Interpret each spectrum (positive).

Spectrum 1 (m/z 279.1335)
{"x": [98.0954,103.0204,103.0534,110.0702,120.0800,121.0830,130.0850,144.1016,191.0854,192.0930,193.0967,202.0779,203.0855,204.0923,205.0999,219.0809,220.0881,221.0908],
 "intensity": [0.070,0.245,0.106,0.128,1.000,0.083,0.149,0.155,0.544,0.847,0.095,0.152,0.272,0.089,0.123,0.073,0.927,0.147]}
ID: Small ions: 98.0954 C6H12N+. Eluted at 213 s.

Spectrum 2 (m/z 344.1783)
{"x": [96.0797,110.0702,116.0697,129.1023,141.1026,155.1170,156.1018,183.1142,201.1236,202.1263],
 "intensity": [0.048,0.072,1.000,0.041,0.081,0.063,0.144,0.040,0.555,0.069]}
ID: C15H26N3O6+; most likely C15H25N3O6 as [M+H]+. No structure assigned. Class: Carboxylic acids and derivatives. Eluted at 215 s.
Fragment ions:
96.0797 C6H10N+
110.0702 C5H8N3+
116.0697 C5H10NO2+
141.1026 C7H13N2O+
155.1170 C8H15N2O+
156.1018 C8H14NO2+
183.1142 C14H15+
201.1236 C9H17N2O3+
Structure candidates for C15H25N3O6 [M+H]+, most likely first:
0.28 Asp-Ile-Pro, CCC(C)C(NC(=O)C(N)CC(=O)O)C(=O)N1CCCC1C(=O)O
0.05 Asp-Leu-Pro, CC(C)CC(NC(=O)C(N)CC(=O)O)C(=O)N1CCCC1C(=O)O
0.67 not listed

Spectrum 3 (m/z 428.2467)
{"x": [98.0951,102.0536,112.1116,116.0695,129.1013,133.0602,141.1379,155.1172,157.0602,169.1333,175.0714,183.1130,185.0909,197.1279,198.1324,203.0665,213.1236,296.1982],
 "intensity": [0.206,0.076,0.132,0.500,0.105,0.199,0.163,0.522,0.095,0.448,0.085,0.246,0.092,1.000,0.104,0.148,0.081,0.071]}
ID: C19H34N5O6+; most likely C19H33N5O6 as [M+H]+. No structure assigned. This scan alone may not settle the call. Eluted at 217 s.
Fragment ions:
98.0951 C6H12N+
102.0536 C4H8NO2+
112.1116 C7H14N+
116.0695 C5H10NO2+
133.0602 C4H9N2O3+
141.1379 C8H17N2+
155.1172 C8H15N2O+
157.0602 C6H9N2O3+
169.1333 C9H17N2O+
175.0714 C6H11N2O4+
183.1130 C9H15N2O2+
185.0909 C8H13N2O3+
197.1279 C10H17N2O2+
203.0665 C7H11N2O5+
213.1236 C10H17N2O3+

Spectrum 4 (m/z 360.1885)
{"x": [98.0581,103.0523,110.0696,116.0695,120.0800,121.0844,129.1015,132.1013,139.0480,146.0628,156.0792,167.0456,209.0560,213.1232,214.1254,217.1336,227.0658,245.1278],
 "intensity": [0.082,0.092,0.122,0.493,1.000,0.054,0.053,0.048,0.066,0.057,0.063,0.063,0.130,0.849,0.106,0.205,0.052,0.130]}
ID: [M+H]+ of C19H25N3O4; probably Phe-Pro-Pro, NC(Cc1ccccc1)C(=O)N1CCCC1C(=O)N1CCCC1C(=O)O or a near isomer. Class: Polypeptides. Eluted at 219 s.
Fragment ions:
98.0581 C5H8NO+
103.0523 C8H7+
110.0696 C5H8N3+
116.0695 C5H10NO2+
120.0800 C8H10N+
132.1013 C6H14NO2+
139.0480 C6H7N2O2+
156.0792 C11H10N+
167.0456 C7H7N2O3+
209.0560 C9H9N2O4+
213.1232 C10H17N2O3+
217.1336 C13H17N2O+
245.1278 C14H17N2O2+
Structure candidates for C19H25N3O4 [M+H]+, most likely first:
0.73 Phe-Pro-Pro, NC(Cc1ccccc1)C(=O)N1CCCC1C(=O)N1CCCC1C(=O)O
0.27 not listed

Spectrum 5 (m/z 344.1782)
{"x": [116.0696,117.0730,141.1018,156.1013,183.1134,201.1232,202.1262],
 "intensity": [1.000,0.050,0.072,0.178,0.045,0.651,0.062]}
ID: C15H26N3O6+; most likely C15H25N3O6 as [M+H]+. No structure assigned. Class: Carboxylic acids and derivatives. Eluted at 223 s.
Fragment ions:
116.0696 C5H10NO2+
141.1018 C7H13N2O+
156.1013 C8H14NO2+
183.1134 C9H15N2O2+
201.1232 C9H17N2O3+
Structure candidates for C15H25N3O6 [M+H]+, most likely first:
0.28 Asp-Ile-Pro, CCC(C)C(NC(=O)C(N)CC(=O)O)C(=O)N1CCCC1C(=O)O
0.05 Asp-Leu-Pro, CC(C)CC(NC(=O)C(N)CC(=O)O)C(=O)N1CCCC1C(=O)O
0.67 not listed

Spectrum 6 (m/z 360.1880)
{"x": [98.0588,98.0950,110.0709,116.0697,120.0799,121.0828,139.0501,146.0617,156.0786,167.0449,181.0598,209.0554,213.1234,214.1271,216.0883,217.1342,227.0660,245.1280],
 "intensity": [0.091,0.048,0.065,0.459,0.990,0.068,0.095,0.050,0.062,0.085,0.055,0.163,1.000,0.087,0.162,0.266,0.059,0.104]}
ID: [M+H]+ of C19H25N3O4; probably Phe-Pro-Pro, NC(Cc1ccccc1)C(=O)N1CCCC1C(=O)N1CCCC1C(=O)O or a near isomer. Class: Polypeptides. Eluted at 224 s.
Fragment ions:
98.0588 C5H8NO+
98.0950 C6H12N+
110.0709 C5H8N3+
116.0697 C5H10NO2+
120.0799 C8H10N+
139.0501 C6H7N2O2+
156.0786 C11H10N+
167.0449 C7H7N2O3+
181.0598 C8H9N2O3+
209.0554 C9H9N2O4+
213.1234 C10H17N2O3+
217.1342 C13H17N2O+
245.1280 C14H17N2O2+
Structure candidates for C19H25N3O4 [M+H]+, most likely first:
0.74 Phe-Pro-Pro, NC(Cc1ccccc1)C(=O)N1CCCC1C(=O)N1CCCC1C(=O)O
0.26 not listed

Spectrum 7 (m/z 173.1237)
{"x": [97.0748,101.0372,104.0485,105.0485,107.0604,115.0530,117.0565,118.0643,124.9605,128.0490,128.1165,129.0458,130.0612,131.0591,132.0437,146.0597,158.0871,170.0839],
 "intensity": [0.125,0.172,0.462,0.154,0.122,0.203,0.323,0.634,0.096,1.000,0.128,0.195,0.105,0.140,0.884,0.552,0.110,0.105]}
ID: Unknown. Eluted at 225 s.

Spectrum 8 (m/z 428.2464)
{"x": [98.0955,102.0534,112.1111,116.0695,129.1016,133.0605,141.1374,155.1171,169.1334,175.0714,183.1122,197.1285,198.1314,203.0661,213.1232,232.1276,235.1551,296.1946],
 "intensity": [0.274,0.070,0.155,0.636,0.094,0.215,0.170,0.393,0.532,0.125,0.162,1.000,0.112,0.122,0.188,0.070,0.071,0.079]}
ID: C19H34N5O6+; most likely C19H33N5O6 as [M+H]+. No structure assigned. This scan alone may not settle the call. Eluted at 225 s.
Fragment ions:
98.0955 C6H12N+
102.0534 C4H8NO2+
112.1111 C7H14N+
116.0695 C5H10NO2+
133.0605 C4H9N2O3+
141.1374 C8H17N2+
155.1171 C8H15N2O+
169.1334 C9H17N2O+
175.0714 C6H11N2O4+
183.1122 C9H15N2O2+
197.1285 C10H17N2O2+
203.0661 C7H11N2O5+
213.1232 C10H17N2O3+
232.1276 C9H18N3O4+

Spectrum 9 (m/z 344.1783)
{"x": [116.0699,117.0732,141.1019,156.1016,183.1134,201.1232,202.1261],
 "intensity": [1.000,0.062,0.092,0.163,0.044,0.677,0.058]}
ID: C15H26N3O6+; most likely C15H25N3O6 as [M+H]+. No structure assigned. Class: Carboxylic acids and derivatives. Eluted at 226 s.
Fragment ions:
116.0699 C5H10NO2+
141.1019 C7H13N2O+
156.1016 C8H14NO2+
183.1134 C9H15N2O2+
201.1232 C9H17N2O3+
Structure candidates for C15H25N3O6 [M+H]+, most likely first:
0.28 Asp-Ile-Pro, CCC(C)C(NC(=O)C(N)CC(=O)O)C(=O)N1CCCC1C(=O)O
0.05 Asp-Leu-Pro, CC(C)CC(NC(=O)C(N)CC(=O)O)C(=O)N1CCCC1C(=O)O
0.67 not listed

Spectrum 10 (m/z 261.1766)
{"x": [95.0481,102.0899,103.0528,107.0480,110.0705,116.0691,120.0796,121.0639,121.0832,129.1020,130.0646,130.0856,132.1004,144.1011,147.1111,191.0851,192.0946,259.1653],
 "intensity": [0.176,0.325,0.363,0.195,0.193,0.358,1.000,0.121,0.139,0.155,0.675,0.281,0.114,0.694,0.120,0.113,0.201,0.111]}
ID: Small ions: 116.0691 C5H10NO2+. Ranked ion formulas (unconfirmed): C12H25N2O4+ (85% of fragment height). Eluted at 227 s.

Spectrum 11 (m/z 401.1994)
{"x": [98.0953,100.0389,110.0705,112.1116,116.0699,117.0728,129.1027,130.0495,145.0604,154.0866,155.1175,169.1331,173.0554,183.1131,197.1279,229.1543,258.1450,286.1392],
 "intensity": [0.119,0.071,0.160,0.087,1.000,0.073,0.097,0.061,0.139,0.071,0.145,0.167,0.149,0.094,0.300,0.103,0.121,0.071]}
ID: C17H29N4O7+; most likely C17H28N4O7 as [M+H]+. No structure assigned. Eluted at 227 s.
Fragment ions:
98.0953 C6H12N+
100.0389 C4H6NO2+
110.0705 C5H8N3+
112.1116 C7H14N+
116.0699 C5H10NO2+
130.0495 C5H8NO3+
145.0604 C5H9N2O3+
154.0866 C8H12NO2+
155.1175 C8H15N2O+
169.1331 C9H17N2O+
173.0554 C6H9N2O4+
183.1131 C9H15N2O2+
197.1279 C10H17N2O2+
229.1543 C11H21N2O3+
286.1392 C12H20N3O5+

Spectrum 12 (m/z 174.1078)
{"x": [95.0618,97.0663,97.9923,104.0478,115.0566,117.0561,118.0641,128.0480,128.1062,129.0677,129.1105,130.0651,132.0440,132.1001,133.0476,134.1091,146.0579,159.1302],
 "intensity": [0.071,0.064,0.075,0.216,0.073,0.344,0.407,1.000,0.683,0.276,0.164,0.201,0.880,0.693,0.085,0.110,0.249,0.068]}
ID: No annotation. Eluted at 231 s.

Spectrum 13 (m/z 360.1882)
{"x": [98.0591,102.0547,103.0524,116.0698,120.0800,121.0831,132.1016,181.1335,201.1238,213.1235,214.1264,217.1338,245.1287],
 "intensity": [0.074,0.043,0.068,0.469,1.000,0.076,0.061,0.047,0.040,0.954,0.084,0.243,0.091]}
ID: [M+H]+ of C19H25N3O4; probably Phe-Pro-Pro, NC(Cc1ccccc1)C(=O)N1CCCC1C(=O)N1CCCC1C(=O)O or a near isomer. Class: Polypeptides. Eluted at 234 s.
Fragment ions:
98.0591 C5H8NO+
102.0547 C4H8NO2+
103.0524 C8H7+
116.0698 C5H10NO2+
120.0800 C8H10N+
132.1016 C6H14NO2+
181.1335 C10H17N2O+
213.1235 C10H17N2O3+
217.1338 C13H17N2O+
245.1287 C14H17N2O2+
Structure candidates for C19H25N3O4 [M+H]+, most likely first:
0.75 Phe-Pro-Pro, NC(Cc1ccccc1)C(=O)N1CCCC1C(=O)N1CCCC1C(=O)O
0.25 not listed

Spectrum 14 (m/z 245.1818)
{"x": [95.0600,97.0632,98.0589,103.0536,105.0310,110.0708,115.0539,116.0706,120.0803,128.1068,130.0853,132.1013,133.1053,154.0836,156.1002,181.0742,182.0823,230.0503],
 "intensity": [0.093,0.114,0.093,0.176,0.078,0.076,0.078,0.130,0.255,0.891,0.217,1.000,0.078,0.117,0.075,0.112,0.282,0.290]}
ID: Ranked ion formulas (unconfirmed): C12H25N2O3+ (76% of fragment height). Eluted at 237 s.

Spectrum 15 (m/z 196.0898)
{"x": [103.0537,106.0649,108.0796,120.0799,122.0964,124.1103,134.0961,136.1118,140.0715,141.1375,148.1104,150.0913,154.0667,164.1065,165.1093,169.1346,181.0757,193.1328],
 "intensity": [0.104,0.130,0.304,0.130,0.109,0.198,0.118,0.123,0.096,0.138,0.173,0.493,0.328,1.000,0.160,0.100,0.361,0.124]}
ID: Small ions: 136.1118 C9H14N+, 122.0964 C8H12N+. Eluted at 237 s.

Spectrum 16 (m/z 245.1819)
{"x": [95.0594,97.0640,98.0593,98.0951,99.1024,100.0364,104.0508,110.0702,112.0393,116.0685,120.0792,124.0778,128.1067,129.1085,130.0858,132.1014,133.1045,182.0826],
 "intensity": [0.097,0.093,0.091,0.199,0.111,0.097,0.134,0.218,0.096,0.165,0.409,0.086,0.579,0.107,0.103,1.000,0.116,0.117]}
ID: Small ions: 116.0685 C5H10NO2+, 98.0951 C6H12N+. Ranked ion formulas (unconfirmed): C12H25N2O3+ (72% of fragment height). Eluted at 242 s.

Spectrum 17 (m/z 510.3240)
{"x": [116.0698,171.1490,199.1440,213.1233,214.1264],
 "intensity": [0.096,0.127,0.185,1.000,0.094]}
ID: [M+H]+ of C25H43N5O6; probably CC(C)C(N)C(=O)NC(C(=O)NC(C(=O)N1CCCC1C(=O)N1CCCC1C(=O)O)C(C)C)C(C)C or a near isomer. Class: Polypeptides. Eluted at 246 s.
Fragment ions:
116.0698 C5H10NO2+
171.1490 C9H19N2O+
199.1440 C10H19N2O2+
213.1233 C10H17N2O3+
Structure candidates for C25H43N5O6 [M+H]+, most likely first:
0.78 CC(C)C(N)C(=O)NC(C(=O)NC(C(=O)N1CCCC1C(=O)N1CCCC1C(=O)O)C(C)C)C(C)C
0.22 not listed

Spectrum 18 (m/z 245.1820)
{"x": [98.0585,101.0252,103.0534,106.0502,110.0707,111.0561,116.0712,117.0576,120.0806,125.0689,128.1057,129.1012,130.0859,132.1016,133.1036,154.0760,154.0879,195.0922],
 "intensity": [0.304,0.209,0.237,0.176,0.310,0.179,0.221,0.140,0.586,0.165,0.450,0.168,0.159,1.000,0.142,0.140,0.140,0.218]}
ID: Ranked ion formulas (unconfirmed): C12H25N2O3+ (80% of fragment height). Eluted at 247 s.

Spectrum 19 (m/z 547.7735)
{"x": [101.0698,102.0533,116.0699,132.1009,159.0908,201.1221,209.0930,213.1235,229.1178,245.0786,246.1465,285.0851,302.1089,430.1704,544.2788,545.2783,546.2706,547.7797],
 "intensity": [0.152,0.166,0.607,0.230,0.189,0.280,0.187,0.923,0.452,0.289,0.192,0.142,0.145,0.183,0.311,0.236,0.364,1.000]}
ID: Small ions: 116.0699 C5H10NO2+, 102.0533 C4H8NO2+, 101.0698 C4H9N2O+. Eluted at 248 s.

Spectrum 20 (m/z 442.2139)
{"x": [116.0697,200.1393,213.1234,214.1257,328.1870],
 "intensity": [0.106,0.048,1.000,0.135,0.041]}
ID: Tentative composition C20H32N3O8+. This ion alone may not settle the call. Eluted at 250 s.
Fragment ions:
116.0697 C5H10NO2+
200.1393 C9H18N3O2+
213.1234 C10H17N2O3+
328.1870 C15H26N3O5+

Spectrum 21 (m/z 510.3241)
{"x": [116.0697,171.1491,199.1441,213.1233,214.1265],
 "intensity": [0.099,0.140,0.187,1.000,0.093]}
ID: [M+H]+ of C25H43N5O6; probably CC(C)C(N)C(=O)NC(C(=O)NC(C(=O)N1CCCC1C(=O)N1CCCC1C(=O)O)C(C)C)C(C)C or a near isomer. Eluted at 252 s.
Fragment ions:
116.0697 C5H10NO2+
171.1491 C9H19N2O+
199.1441 C10H19N2O2+
213.1233 C10H17N2O3+
Structure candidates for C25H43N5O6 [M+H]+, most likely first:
0.78 CC(C)C(N)C(=O)NC(C(=O)NC(C(=O)N1CCCC1C(=O)N1CCCC1C(=O)O)C(C)C)C(C)C
0.22 not listed

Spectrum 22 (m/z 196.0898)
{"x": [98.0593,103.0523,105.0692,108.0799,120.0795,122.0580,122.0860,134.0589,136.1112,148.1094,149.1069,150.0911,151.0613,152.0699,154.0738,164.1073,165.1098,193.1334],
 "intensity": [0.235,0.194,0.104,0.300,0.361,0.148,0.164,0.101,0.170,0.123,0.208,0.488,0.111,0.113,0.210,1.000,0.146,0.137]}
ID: No confident match or formula. Eluted at 253 s.

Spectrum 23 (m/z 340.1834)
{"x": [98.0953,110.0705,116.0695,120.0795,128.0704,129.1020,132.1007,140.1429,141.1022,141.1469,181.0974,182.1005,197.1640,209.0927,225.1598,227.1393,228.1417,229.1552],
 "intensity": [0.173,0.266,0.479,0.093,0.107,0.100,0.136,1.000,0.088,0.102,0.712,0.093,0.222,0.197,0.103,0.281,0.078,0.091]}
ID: Small ions: 140.1429 C9H18N+, 116.0695 C5H10NO2+, 98.0953 C6H12N+. Ranked ion formulas (unconfirmed): C16H26N3O5+ (93% of fragment height). Eluted at 256 s.

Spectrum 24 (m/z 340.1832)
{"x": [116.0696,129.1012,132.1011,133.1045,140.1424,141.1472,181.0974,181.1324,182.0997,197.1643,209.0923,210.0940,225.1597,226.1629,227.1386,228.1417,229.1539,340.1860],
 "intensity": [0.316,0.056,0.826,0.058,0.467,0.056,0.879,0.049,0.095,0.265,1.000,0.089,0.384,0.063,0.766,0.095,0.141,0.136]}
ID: C16H26N3O5+; most likely C16H25N3O5 as [M+H]+. No structure assigned. This scan alone may not settle the call. Eluted at 260 s.
Fragment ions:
116.0696 C5H10NO2+
132.1011 C6H14NO2+
140.1424 C9H18N+
181.0974 C9H13N2O2+
181.1324 C10H17N2O+
197.1643 C11H21N2O+
209.0923 C10H13N2O3+
225.1597 C12H21N2O2+
227.1386 C11H19N2O3+
229.1539 C11H21N2O3+
340.1860 C16H26N3O5+ (precursor)

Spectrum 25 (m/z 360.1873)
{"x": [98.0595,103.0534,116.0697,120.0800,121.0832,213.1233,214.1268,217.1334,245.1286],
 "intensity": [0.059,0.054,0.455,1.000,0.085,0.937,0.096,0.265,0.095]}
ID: [M+H]+ of C19H25N3O4; probably Phe-Pro-Pro, NC(Cc1ccccc1)C(=O)N1CCCC1C(=O)N1CCCC1C(=O)O or a near isomer. Class: Polypeptides. Eluted at 264 s.
Fragment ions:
98.0595 C5H8NO+
103.0534 C8H7+
116.0697 C5H10NO2+
120.0800 C8H10N+
213.1233 C10H17N2O3+
217.1334 C13H17N2O+
245.1286 C14H17N2O2+
Structure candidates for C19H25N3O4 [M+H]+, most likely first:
0.76 Phe-Pro-Pro, NC(Cc1ccccc1)C(=O)N1CCCC1C(=O)N1CCCC1C(=O)O
0.24 not listed

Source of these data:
Organism: Photorhabdus or Xenorhabdus
Instrument: impact
Preparation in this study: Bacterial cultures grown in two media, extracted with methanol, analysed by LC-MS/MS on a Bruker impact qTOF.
This injection: method: Bruker impact qTOF LC-MS/MS; material: bacterial culture extract; extract: methanol
Dataset: PhotoXeno Thai screen
